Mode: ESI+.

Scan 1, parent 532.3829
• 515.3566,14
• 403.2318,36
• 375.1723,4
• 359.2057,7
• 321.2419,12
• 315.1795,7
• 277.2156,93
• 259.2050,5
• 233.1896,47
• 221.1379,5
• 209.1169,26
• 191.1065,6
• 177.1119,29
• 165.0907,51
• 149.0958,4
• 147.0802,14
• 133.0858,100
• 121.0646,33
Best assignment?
Fragment formulas: 277.2156 C18H29O2+, 233.1896 C16H25O+, 165.0907 C10H13O2+. Likely CC(C)(C)CC(C)(C)c1ccc(OCCOCCOCCOCCOCCOCCOCCO)cc1 (C28H50O8, [M+NH4]+). Class: Benzene and substituted derivatives. Confidence 0.73. RT 358 s.
Chance of each structure for C28H50O8 [M+NH4]+: CC(C)(C)CC(C)(C)c1ccc(OCCOCCOCCOCCOCCOCCOCCO)cc1, p=0.73 | none of these, p=0.27

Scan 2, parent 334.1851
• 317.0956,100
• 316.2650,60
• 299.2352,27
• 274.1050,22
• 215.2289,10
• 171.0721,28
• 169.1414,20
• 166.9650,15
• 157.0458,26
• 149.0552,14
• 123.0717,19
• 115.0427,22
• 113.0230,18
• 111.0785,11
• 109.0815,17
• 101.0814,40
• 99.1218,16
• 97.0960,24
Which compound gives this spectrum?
Ion formula C15H28NO7+; adduct and structure open. This scan alone may not settle the call. Much of the strong signal is not assigned to this ion. RT 360 s.

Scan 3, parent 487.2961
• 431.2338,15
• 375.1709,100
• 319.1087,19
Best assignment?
Main product ions: 431.2338 C25H36O4P+, 375.1709 C21H28O4P+, 319.1087 C17H20O4P+. [M+H]+ of C29H43O4P; best candidate, uncertain: CC(C)(C)c1cc2c(c(C(C)(C)C)c1)OP(=O)(O)Oc1c(cc(C(C)(C)C)cc1C(C)(C)C)C2. Class: Organic phosphoric acids and derivatives. Confidence 0.54. RT 361 s.
Chance of each structure for C29H43O4P [M+H]+: CC(C)(C)c1cc2c(c(C(C)(C)C)c1)OP(=O)(O)Oc1c(cc(C(C)(C)C)cc1C(C)(C)C)C2, p=0.54 | CC(C)(C)c1ccc2c(C(C)(C)C)c1Cc1c(C(C)(C)C)ccc(c1C(C)(C)C)OP(=O)(O)O2, p=0.04 | COP1(=O)Oc2c(cc(C(C)(C)C)cc2C(C)(C)C)-c2cc(C(C)(C)C)cc(C(C)(C)C)c2O1, p=0.04 | CC(C)(C)c1cc2c(c(C(C)(C)C)c1)Cc1c(cc(C(C)(C)C)cc1C(C)(C)C)OP(=O)(O)O2, p=0.04 | none of these, p=0.34

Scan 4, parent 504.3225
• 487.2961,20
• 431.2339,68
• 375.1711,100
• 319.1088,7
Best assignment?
Fragments: 431.2339 C25H36O4P+, 375.1711 C21H28O4P+. Tentative composition C29H47NO4P+. Confidence 0.59. RT 362 s.
Chance of each structure for C29H43O4P [M+NH4]+: CC(C)(C)c1cc2c(c(C(C)(C)C)c1)OP(=O)(O)Oc1c(cc(C(C)(C)C)cc1C(C)(C)C)C2, p=0.47 | none of these, p=0.53

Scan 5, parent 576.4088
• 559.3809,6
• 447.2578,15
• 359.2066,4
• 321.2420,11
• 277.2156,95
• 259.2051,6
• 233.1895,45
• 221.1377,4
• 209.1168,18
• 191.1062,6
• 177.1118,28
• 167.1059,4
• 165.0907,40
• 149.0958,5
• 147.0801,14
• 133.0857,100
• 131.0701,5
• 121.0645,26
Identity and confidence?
Fragments: 277.2156 C18H29O2+, 233.1895 C16H25O+, 165.0907 C10H13O2+, 133.0857 C6H13O3+. [M+NH4]+ of C30H54O9; best candidate, uncertain: Anapoe-X-114, CC(C)(C)CC(C)(C)c1ccc(OCCOCCOCCOCCOCCOCCOCCOCCO)cc1. Confidence 0.61. RT 362 s.
Chance of each structure for C30H54O9 [M+NH4]+: Anapoe-X-114, CC(C)(C)CC(C)(C)c1ccc(OCCOCCOCCOCCOCCOCCOCCOCCO)cc1, p=0.61 | none of these, p=0.39

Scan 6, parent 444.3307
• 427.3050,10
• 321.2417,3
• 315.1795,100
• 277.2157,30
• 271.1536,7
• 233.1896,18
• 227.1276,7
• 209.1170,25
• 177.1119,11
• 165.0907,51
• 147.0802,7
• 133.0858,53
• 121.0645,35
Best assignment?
Likely CC(C)(C)CC(C)(C)c1ccc(OCCOCCOCCOCCOCCO)cc1 (C24H42O6, [M+NH4]+). Class: Benzene and substituted derivatives. Confidence 0.71. RT 372 s.
Chance of each structure for C24H42O6 [M+NH4]+: CC(C)(C)CC(C)(C)c1ccc(OCCOCCOCCOCCOCCO)cc1, p=0.71 | CCCCCC(C)(C)c1ccc(OCCOCCOCCOCCOCCO)cc1, p=0.04 | none of these, p=0.25

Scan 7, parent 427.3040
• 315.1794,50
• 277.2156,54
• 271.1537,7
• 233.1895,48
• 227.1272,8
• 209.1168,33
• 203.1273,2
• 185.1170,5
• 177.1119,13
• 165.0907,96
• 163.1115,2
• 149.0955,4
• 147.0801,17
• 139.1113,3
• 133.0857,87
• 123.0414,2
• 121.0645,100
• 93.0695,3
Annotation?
Assigned ions: 277.2156 C18H29O2+, 165.0907 C10H13O2+, 121.0645 C8H9O+. [M+H]+ of C24H42O6; best candidate, uncertain: CC(C)(C)CC(C)(C)c1ccc(OCCOCCOCCOCCOCCO)cc1. Class: Benzene and substituted derivatives. Confidence 0.69. RT 374 s.
Chance of each structure for C24H42O6 [M+H]+: CC(C)(C)CC(C)(C)c1ccc(OCCOCCOCCOCCOCCO)cc1, p=0.69 | CCCCCC(C)(C)c1ccc(OCCOCCOCCOCCOCCO)cc1, p=0.04 | none of these, p=0.27

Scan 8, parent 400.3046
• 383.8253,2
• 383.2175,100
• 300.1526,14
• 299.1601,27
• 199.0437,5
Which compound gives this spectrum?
Tentative composition C22H42NO5+. This scan alone may not settle the call. Much of the strong signal is not assigned to this ion. RT 378 s.

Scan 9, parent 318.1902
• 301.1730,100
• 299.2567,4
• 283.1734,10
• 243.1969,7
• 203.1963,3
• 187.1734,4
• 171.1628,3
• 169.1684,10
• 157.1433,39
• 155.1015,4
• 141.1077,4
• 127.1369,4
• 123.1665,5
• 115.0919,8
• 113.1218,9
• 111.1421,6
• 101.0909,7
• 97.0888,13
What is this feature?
Ion formula C15H28NO6+; adduct and structure open. This scan alone may not settle the call. Much of the strong signal is not assigned to this ion. RT 379 s.

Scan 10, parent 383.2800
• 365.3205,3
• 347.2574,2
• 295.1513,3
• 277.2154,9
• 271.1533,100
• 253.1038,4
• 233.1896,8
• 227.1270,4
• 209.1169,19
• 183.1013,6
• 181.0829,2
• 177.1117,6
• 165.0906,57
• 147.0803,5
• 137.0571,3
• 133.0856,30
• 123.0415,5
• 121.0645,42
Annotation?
Peaks explained: 271.1533 C14H23O5+, 165.0906 C10H13O2+, 121.0645 C8H9O+. Likely Triton X-45(n=4), CC(C)(C)CC(C)(C)c1ccc(OCCOCCOCCOCCO)cc1 (C22H38O5, [M+H]+). Confidence 0.74. RT 382 s.
Chance of each structure for C22H38O5 [M+H]+: Triton X-45(n=4), CC(C)(C)CC(C)(C)c1ccc(OCCOCCOCCOCCO)cc1, p=0.74 | none of these, p=0.26

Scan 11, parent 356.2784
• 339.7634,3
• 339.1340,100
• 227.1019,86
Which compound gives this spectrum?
Ion formula C20H38NO4+; adduct and structure open. This scan alone may not settle the call. Much of the strong signal is not assigned to this ion. RT 387 s.

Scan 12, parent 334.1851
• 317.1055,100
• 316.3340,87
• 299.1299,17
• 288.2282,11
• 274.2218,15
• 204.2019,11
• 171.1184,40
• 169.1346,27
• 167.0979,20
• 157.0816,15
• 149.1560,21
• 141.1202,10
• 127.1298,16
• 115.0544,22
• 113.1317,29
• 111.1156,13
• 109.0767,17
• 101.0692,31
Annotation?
Ion formula C15H28NO7+; adduct and structure open. This scan alone may not settle the call. RT 388 s.

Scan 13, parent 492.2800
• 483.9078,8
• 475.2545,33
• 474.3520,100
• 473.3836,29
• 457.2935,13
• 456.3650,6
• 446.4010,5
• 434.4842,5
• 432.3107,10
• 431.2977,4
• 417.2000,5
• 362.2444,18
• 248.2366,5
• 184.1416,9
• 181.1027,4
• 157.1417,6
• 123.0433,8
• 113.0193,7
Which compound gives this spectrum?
Tentative composition C23H42NO10+. This scan alone may not settle the call. RT 392 s.

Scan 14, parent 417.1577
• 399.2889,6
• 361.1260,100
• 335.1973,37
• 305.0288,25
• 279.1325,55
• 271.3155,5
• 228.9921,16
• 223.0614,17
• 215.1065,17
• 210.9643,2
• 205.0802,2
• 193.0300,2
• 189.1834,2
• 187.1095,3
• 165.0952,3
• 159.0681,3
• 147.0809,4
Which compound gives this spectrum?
Tentative composition C19H31O6P2+. This scan alone may not settle the call. RT 394 s.

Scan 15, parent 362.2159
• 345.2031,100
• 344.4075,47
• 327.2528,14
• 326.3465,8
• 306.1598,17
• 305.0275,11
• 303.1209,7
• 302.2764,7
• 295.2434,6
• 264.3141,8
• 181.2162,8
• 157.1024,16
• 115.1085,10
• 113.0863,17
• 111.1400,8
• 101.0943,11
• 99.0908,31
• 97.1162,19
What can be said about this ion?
Ion formula C17H32NO7+; adduct and structure open. This scan alone may not settle the call. RT 395 s.

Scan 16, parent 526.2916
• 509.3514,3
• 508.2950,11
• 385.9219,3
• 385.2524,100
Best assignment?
Probably LPE 22:6, C27H44NO7P, as [M+H]+. This scan alone may not settle the call. Confidence 0.74. RT 398 s.

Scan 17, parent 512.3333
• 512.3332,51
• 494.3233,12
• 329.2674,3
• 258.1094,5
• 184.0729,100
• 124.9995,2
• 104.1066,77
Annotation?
Assigned ions: 494.3233 C24H49NO7P+, 184.0729 C5H15NO4P+, 104.1066 C5H14NO+. Tentatively the lipid LPC 16:0;O (C24H50NO8P, [M+H]+). Confidence 0.99. RT 402 s.

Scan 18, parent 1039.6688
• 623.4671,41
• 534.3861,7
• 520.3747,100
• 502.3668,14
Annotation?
Tentative composition C52H101N2O14P2+. This scan alone may not settle the call. Much of the strong signal is not assigned to this ion. RT 413 s.

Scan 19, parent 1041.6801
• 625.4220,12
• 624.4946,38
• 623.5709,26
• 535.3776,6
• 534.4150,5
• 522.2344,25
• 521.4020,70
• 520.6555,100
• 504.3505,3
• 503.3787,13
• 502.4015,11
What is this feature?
Tentative composition C52H101N2O14P2+. What was isolated is the M+2 isotope of that ion. RT 413 s.

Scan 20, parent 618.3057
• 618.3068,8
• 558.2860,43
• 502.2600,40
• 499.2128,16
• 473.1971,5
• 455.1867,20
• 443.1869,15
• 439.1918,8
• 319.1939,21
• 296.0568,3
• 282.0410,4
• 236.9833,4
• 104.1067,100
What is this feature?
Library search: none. No confident formula. Mass differences fit C2H4O2 to 558.2860. Small ions: 104.1067 C5H14NO+. Often a marker: 104.1067 (choline); isomers are possible. RT 418 s.

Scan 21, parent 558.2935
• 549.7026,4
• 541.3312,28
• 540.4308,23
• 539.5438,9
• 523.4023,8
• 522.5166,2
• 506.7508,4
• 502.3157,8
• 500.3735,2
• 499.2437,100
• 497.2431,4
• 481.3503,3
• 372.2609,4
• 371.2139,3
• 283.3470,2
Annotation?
Tentatively the lipid LPC 18:2 (C26H50NO7P, [M+K]+). This ion alone may not settle the call. Confidence 0.60. RT 421 s.

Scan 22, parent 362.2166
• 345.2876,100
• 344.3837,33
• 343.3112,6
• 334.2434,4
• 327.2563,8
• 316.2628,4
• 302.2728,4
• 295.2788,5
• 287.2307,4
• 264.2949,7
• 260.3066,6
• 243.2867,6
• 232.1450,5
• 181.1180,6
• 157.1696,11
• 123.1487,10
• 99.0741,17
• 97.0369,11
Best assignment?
Ion formula C17H32NO7+; adduct and structure open. This scan alone may not settle the call. RT 424 s.

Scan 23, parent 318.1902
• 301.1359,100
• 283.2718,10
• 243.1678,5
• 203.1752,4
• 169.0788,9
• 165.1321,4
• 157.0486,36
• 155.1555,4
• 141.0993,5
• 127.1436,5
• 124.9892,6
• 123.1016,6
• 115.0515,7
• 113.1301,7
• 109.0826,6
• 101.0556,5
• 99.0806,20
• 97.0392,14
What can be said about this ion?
Ion formula C15H28NO6+; adduct and structure open. This scan alone may not settle the call. Much of the strong signal is not assigned to this ion. RT 428 s.

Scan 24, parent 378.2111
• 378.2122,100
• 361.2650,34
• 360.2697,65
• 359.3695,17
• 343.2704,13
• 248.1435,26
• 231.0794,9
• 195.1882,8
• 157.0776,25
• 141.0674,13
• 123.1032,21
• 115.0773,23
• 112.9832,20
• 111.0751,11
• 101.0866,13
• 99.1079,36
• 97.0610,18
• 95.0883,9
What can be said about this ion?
Tentative composition C17H32NO8+. This scan alone may not settle the call. RT 430 s.

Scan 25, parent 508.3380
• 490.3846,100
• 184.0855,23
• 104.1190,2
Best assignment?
Tentative composition C25H51NO7P+. This scan alone may not settle the call. Much of the strong signal is not assigned to this ion. RT 431 s.

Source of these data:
Organism: Homo sapiens
Instrument: LTQ Velos ETD
This injection: method: LC-MS/MS lipidomics positive mode; clinical group: reference population, no known metabolic disease; material: blood plasma
Project: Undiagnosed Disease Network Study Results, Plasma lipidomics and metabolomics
